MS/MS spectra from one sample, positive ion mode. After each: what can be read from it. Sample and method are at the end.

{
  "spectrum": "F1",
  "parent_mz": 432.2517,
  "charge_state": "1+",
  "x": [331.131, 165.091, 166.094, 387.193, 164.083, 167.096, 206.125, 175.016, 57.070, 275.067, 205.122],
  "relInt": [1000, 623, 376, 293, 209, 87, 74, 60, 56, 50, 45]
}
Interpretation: Precursor loses C2H7N to 387.193. Fragments with one fitting formula: 57.070 C4H9+. Observed at 5.2 min. Collision energy 30.

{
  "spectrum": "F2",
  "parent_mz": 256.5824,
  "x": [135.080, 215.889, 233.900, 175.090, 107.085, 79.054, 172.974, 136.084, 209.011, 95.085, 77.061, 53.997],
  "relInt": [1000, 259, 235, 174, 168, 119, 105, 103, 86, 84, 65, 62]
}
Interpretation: Unknown. Observed at 5.4 min. Collision energy 30.

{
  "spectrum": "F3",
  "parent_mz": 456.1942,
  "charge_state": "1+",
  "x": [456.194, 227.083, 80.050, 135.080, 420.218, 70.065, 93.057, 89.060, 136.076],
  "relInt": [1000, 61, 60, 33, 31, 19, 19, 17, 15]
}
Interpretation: Precursor loses HCl to 420.218. Fragments with one fitting formula: 136.076 C8H10NO+, 135.080 C9H11O+, 89.060 C4H9O2+, 80.050 C5H6N+, 70.065 C4H8N+. Commonly read as 136.076 (tyrosine immonium), 89.060 (polyethylene glycol unit), 70.065 (proline immonium), though other structures fit. Observed at 4.3 min. Collision energy 30.

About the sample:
Organism or sample type: Lacticaseibacillus casei
Mass spectrometer: Thermo Orbitrap Exploris 120
Treatment: hydrogen peroxide oxidative stress
Material: bacterial cells
Method: positive ion mode, reversed phase
Medium: MRS
Dose: 1.5 mM
Time: 2 hours
Genotype: wild type
Data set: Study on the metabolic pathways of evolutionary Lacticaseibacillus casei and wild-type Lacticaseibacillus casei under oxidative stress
